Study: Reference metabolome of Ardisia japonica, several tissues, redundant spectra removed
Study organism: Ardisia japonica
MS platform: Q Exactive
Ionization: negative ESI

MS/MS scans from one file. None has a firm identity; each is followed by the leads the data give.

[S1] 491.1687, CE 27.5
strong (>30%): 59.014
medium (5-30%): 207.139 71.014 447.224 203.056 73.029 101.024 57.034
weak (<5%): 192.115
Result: Small ions: 101.024 C4H5O3-, 73.029 C3H5O2-, 71.014 C3H3O2-, 59.014 C2H3O2-, 57.034 C3H5O-. No formula scored well. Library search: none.

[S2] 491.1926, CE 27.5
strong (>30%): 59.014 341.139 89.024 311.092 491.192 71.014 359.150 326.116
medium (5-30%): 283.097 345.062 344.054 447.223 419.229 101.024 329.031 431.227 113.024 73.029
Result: [M-H]- of C25H32O10; a weak lead is COc1cc(C2Oc3c(OC)cc(CCCO)cc3C2COC2OCC(O)C(O)C2O)ccc1O or something close to it. (p = 0.51).
Assigned peaks: 491.192: precursor; 359.150: C20H23O6- (C5H8O4 lost); 345.062: C17H13O8- (C8H18O2 lost); 344.054: C17H12O8-•; 341.139: C20H21O5- (C5H10O5 lost); 326.116: C19H18O5-•; 311.092: C18H15O5- (C7H16O5 lost); 283.097: C17H15O4-; 113.024: C5H5O3-; 101.024: C4H5O3-; 89.024: C3H5O3-; 73.029: C3H5O2-; 71.014: C3H3O2-; 59.014: C2H3O2-
Ranked candidates for C25H32O10 [M-H]-: COc1cc(C2Oc3c(OC)cc(CCCO)cc3C2COC2OCC(O)C(O)C2O)ccc1O: 38%; Schizandriside, COc1cc(C2c3cc(O)c(OC)cc3CC(CO)C2COC2OCC(O)C(O)C2O)ccc1O: 4%; COc1cc(C2Oc3c(OC)cc(CCCO)cc3C2COC2OC(CO)C(O)C2O)ccc1O: 3%; not listed: 55%

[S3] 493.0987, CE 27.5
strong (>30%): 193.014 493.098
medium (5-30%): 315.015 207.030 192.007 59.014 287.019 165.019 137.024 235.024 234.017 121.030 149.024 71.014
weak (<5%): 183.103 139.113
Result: [M-H]- of C22H22O13; a weak lead is COc1c(O)cc(C(=O)OCC2OC3c4c(cc(O)c(OC)c4O)C(=O)OC3C(O)C2O)cc1O or something close to it. (p = 0.51).
Assigned peaks: 493.098: precursor; 235.024: C11H7O6-; 207.030: C10H7O5-; 193.014: C9H5O5-; 183.103: C10H15O3-; 165.019: C8H5O4-; 149.024: C8H5O3-; 137.024: C7H5O3-; 121.030: C7H5O2-; 71.014: C3H3O2-; 59.014: C2H3O2-
Ranked candidates for C22H22O13 [M-H]-: COc1cc(C(=O)OCC2OC3c4c(cc(O)c(OC)c4O)C(=O)OC3C(O)C2O)cc(O)c1O: 19%; COc1c(O)cc(C(=O)OCC2OC3c4c(cc(O)c(OC)c4O)C(=O)OC3C(O)C2O)cc1O: 19%; not listed: 62%

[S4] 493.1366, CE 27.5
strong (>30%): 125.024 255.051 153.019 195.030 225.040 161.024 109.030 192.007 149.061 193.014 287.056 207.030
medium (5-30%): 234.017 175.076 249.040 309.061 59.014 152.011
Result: Ranked ion formulas (unconfirmed): C23H25O12- (score 0.51, explains 100%). If right, neutral C23H26O12, [M-H]-. Assuming C23H25O12-: fragment formulas: 309.061 C14H13O8-, 287.056 C15H11O6-, 255.051 C11H11O7-, 249.040 C12H9O6-, 225.040 C10H9O6-, 207.030 C10H7O5-, 195.030 C9H7O5-, 193.014 C9H5O5-, 175.076 C11H11O2-, 161.024 C9H5O3-, 153.019 C7H5O4-, 149.061 C9H9O2-, 125.024 C6H5O3-, 109.030 C6H5O2-, 59.014 C2H3O2-. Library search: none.

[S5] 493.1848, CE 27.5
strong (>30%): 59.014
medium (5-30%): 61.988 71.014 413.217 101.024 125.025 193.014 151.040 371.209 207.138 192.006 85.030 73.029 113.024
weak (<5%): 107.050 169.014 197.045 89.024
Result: Best ion formula, uncertain: C22H34ClO10-. (p = 0.66).
Assigned peaks: 413.217: C21H33O8- (CHClO2 lost); 371.209: C19H31O7- (C3H3ClO3 lost); 207.138: C13H19O2-; 197.045: C9H9O5-; 193.014: C9H5O5-; 169.014: C7H5O5-; 151.040: C8H7O3-; 125.025: C6H5O3-; 113.024: C5H5O3-; 107.050: C7H7O-; 101.024: C4H5O3-; 89.024: C3H5O3-; 85.030: C4H5O2-; 73.029: C3H5O2-; 71.014: C3H3O2-; 59.014: C2H3O2-

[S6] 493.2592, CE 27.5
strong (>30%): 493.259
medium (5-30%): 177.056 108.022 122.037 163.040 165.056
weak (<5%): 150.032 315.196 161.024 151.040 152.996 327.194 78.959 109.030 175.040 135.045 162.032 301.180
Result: Best ion formula, uncertain: C30H37O6-. (p = 0.84).
Assigned peaks: 493.259: precursor; 315.196: C20H27O3- (C10H10O3 lost); 177.056: C10H9O3-; 175.040: C10H7O3-; 165.056: C9H9O3-; 163.040: C9H7O3-; 162.032: C9H6O3-•; 161.024: C9H5O3-; 151.040: C8H7O3-; 150.032: C8H6O3-•; 135.045: C8H7O2-; 122.037: C7H6O2-•; 109.030: C6H5O2-; 108.022: C6H4O2-•

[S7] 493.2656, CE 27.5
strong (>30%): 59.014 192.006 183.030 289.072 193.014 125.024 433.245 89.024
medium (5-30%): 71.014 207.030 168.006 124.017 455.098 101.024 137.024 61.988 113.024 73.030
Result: Best ion formula, uncertain: C23H41O11-. (p = 0.60).
Assigned peaks: 433.245: C21H37O9- (C2H4O2 lost); 207.030: C10H7O5-; 193.014: C9H5O5-; 183.030: C8H7O5-; 168.006: C7H4O5-•; 137.024: C7H5O3-; 125.024: C6H5O3-; 124.017: C6H4O3-•; 113.024: C5H5O3-; 101.024: C4H5O3-; 89.024: C3H5O3-; 73.030: C3H5O2-; 71.014: C3H3O2-; 59.014: C2H3O2-

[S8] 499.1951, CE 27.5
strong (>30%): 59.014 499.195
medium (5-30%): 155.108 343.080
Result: Small ions: 155.108 C9H15O2-, 59.014 C2H3O2-. No formula scored well. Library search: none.

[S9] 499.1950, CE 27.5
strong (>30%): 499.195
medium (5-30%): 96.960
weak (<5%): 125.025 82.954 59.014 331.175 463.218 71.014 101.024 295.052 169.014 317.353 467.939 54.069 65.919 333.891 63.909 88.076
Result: Mass differences fit HCl to 463.218. Small ions: 125.025 C6H5O3-, 101.024 C4H5O3-, 71.014 C3H3O2-, 59.014 C2H3O2-. No formula scored well. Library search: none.

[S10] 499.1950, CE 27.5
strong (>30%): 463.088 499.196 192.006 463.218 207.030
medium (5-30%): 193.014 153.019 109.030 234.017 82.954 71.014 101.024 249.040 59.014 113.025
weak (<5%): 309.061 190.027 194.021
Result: Mass differences fit HCl to 463.218. Small ions: 113.025 C5H5O3-, 109.030 C6H5O2-, 101.024 C4H5O3-, 71.014 C3H3O2-, 59.014 C2H3O2-. No formula scored well. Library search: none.

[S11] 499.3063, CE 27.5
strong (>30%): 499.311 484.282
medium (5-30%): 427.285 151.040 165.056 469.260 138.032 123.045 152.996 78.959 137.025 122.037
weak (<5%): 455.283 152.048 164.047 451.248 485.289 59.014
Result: Small ions: 123.045 C7H7O2-, 59.014 C2H3O2-. No formula scored well. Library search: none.

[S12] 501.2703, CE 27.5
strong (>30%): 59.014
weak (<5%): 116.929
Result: Small ions: 59.014 C2H3O2-. Ranked ion formulas (unconfirmed): C25H41O10- (score 0.89, explains 88%). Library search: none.

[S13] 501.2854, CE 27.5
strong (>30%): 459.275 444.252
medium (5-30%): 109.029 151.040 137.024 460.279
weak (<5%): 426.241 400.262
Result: Best ion formula, uncertain: C29H41O7-. (p = 0.87).
Assigned peaks: 459.275: C27H39O6- (C2H2O lost); 444.252: C26H36O6-•; 151.040: C8H7O3-; 137.024: C7H5O3-; 109.029: C6H5O2-

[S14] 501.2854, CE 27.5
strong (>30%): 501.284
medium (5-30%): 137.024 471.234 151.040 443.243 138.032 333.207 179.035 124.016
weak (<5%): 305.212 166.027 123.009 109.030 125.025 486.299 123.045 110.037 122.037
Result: Best ion formula, uncertain: C29H41O7-. (p = 0.87).
Assigned peaks: 501.284: precursor; 443.243: C26H35O6- (C3H6O lost); 333.207: C20H29O4- (C9H12O3 lost); 305.212: C19H29O3- (C10H12O4 lost); 179.035: C9H7O4-; 166.027: C8H6O4-•; 151.040: C8H7O3-; 138.032: C7H6O3-•; 137.024: C7H5O3-; 125.025: C6H5O3-; 124.016: C6H4O3-•; 123.045: C7H7O2-; 109.030: C6H5O2-

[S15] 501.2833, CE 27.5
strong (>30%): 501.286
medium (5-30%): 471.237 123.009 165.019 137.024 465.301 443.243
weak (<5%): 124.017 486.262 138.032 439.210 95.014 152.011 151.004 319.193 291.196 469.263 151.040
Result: Likely formula C29H42O7 ([M-H]-, ion C29H41O7-). (p = 0.98).
Assigned peaks: 501.286: precursor; 486.262: C28H38O7-•; 443.243: C26H35O6- (C3H6O lost); 319.193: C19H27O4- (C10H14O3 lost); 291.196: C18H27O3-; 165.019: C8H5O4-; 151.040: C8H7O3-; 138.032: C7H6O3-•; 137.024: C7H5O3-; 124.017: C6H4O3-•; 95.014: C5H3O2-

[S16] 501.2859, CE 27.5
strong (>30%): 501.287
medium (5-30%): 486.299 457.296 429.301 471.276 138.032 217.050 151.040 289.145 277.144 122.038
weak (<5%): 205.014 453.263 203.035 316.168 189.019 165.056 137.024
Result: Best ion formula, uncertain: C29H41O7-. (p = 0.84).
Assigned peaks: 501.287: precursor; 471.276: C28H39O6- (CH2O lost); 457.296: C28H41O5- (CO2 lost); 429.301: C27H41O4- (C2O3 lost); 316.168: C19H24O4-•; 289.145: C17H21O4-; 277.144: C16H21O4-; 217.050: C12H9O4-; 203.035: C11H7O4-; 165.056: C9H9O3-; 151.040: C8H7O3-; 138.032: C7H6O3-•; 137.024: C7H5O3-; 122.038: C7H6O2-•

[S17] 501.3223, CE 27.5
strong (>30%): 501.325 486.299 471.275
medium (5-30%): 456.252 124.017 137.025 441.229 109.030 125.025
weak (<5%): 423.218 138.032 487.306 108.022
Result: Best ion formula, uncertain: C30H45O6-. (p = 0.84).
Assigned peaks: 501.325: precursor; 487.306: C29H43O6- (CH2 lost); 486.299: C29H42O6-•; 471.275: C28H39O6- (C2H6 lost); 137.025: C7H5O3-; 125.025: C6H5O3-; 124.017: C6H4O3-•; 109.030: C6H5O2-

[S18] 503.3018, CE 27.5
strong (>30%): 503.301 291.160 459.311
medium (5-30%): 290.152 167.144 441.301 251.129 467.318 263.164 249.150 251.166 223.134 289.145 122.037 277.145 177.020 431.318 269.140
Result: Best ion formula, uncertain: C29H43O7-. (p = 0.65).
Assigned peaks: 503.301: precursor; 459.311: C28H43O5- (CO2 lost); 441.301: C28H41O4- (CH2O3 lost); 431.318: C27H43O4- (C2O3 lost); 291.160: C17H23O4-; 290.152: C17H22O4-•; 289.145: C17H21O4-; 277.145: C16H21O4-; 269.140: C14H21O5-; 251.166: C15H23O3-; 251.129: C14H19O4-; 249.150: C15H21O3-; 223.134: C13H19O3-; 177.020: C9H5O4-; 167.144: C11H19O-; 122.037: C7H6O2-•

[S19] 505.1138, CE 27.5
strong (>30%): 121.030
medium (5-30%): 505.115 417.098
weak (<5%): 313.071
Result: Best ion formula, uncertain: C27H21O10-. (p = 0.66).
Assigned peaks: 505.115: precursor; 417.098: C24H17O7- (C3H4O3 lost); 313.071: C17H13O6- (C10H8O4 lost); 121.030: C7H5O2-

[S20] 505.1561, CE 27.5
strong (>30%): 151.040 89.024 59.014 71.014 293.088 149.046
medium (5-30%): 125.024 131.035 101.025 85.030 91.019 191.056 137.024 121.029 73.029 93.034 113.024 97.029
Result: Likely Gaultherin, COC(=O)c1ccccc1OC1OC(COC2OCC(O)C(O)C2O)C(O)C(O)C1O or a close isomer (C19H26O12, [M+CH3COO]-). (p = 0.78).
Assigned peaks: 293.088: C11H17O9-; 191.056: C7H11O6-; 151.040: C8H7O3-; 149.046: C5H9O5-; 137.024: C7H5O3-; 131.035: C5H7O4-; 125.024: C6H5O3-; 121.029: C7H5O2-; 113.024: C5H5O3-; 101.025: C4H5O3-; 97.029: C5H5O2-; 93.034: C6H5O-; 89.024: C3H5O3-; 85.030: C4H5O2-; 73.029: C3H5O2-; 71.014: C3H3O2-; 59.014: C2H3O2-
Ranked candidates for C19H26O12 [M+CH3COO]-: Gaultherin, COC(=O)c1ccccc1OC1OC(COC2OCC(O)C(O)C2O)C(O)C(O)C1O: 39%; not listed: 61%

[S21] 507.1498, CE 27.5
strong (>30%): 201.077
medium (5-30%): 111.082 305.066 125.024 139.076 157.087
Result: Ranked ion formulas (unconfirmed): C24H27O12- (score 0.69, explains 94%). If right, neutral C24H28O12, [M-H]-. Assuming C24H27O12-: peaks explained: 305.066 C15H13O7-, 201.077 C9H13O5-, 157.087 C8H13O3-, 139.076 C8H11O2-, 125.024 C6H5O3-, 111.082 C7H11O-. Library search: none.

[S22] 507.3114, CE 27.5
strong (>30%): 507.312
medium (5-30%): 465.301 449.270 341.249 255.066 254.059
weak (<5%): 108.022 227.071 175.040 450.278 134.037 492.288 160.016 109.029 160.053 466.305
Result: Best ion formula, uncertain: C32H43O5-. (p = 0.85).
Assigned peaks: 507.312: precursor; 465.301: C30H41O4- (C2H2O lost); 450.278: C29H38O4-•; 449.270: C29H37O4- (C3H6O lost); 341.249: C23H33O2- (C9H10O3 lost); 255.066: C15H11O4-; 254.059: C15H10O4-•; 227.071: C14H11O3-; 175.040: C10H7O3-; 109.029: C6H5O2-; 108.022: C6H4O2-•

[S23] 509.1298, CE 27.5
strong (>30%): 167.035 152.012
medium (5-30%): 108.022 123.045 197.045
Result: [M-H]- of C23H26O13; a weak lead is COc1cc(C(=O)O)ccc1OC1OC(COC(=O)c2cc(OC)c(O)c(OC)c2)C(O)C(O)C1O or something close to it. Class: Tannins. (p = 0.52).
Assigned peaks: 197.045: C9H9O5-; 167.035: C8H7O4-; 152.012: C7H4O4-•; 123.045: C7H7O2-; 108.022: C6H4O2-•
Ranked candidates for C23H26O13 [M-H]-: COc1cc(C(=O)O)ccc1OC1OC(COC(=O)c2cc(OC)c(O)c(OC)c2)C(O)C(O)C1O: 39%; not listed: 61%

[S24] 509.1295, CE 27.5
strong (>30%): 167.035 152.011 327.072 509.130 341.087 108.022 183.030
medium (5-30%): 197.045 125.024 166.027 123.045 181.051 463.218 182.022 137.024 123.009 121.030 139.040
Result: [M-H]- of C23H26O13; a weak lead is COc1cc(C(=O)O)ccc1OC1OC(COC(=O)c2cc(OC)c(O)c(OC)c2)C(O)C(O)C1O or something close to it. Class: Tannins. (p = 0.52).
Assigned peaks: 509.130: precursor; 341.087: C15H17O9- (C8H8O4 lost); 327.072: C14H15O9- (C9H10O4 lost); 197.045: C9H9O5-; 183.030: C8H7O5-; 182.022: C8H6O5-•; 181.051: C9H9O4-; 167.035: C8H7O4-; 166.027: C8H6O4-•; 152.011: C7H4O4-•; 139.040: C7H7O3-; 137.024: C7H5O3-; 125.024: C6H5O3-; 123.045: C7H7O2-; 121.030: C7H5O2-; 108.022: C6H4O2-•
Ranked candidates for C23H26O13 [M-H]-: COc1cc(C(=O)O)ccc1OC1OC(COC(=O)c2cc(OC)c(O)c(OC)c2)C(O)C(O)C1O: 39%; not listed: 61%

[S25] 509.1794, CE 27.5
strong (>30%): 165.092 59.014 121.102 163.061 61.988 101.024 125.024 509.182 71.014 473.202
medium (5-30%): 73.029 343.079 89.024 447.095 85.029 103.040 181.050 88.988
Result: Mass differences fit HCl to 473.202. Small ions: 163.061 C6H11O5-, 125.024 C6H5O3-, 121.102 C9H13-, 103.040 C4H7O3-, 101.024 C4H5O3-, 89.024 C3H5O3-, 85.029 C4H5O2-, 73.029 C3H5O2-, 71.014 C3H3O2-, 59.014 C2H3O2-. Commonly read as 89.024 (lactate), though other structures fit. Ranked ion formulas (unconfirmed): C23H29N2O11- (score 0.09, explains 91%). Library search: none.
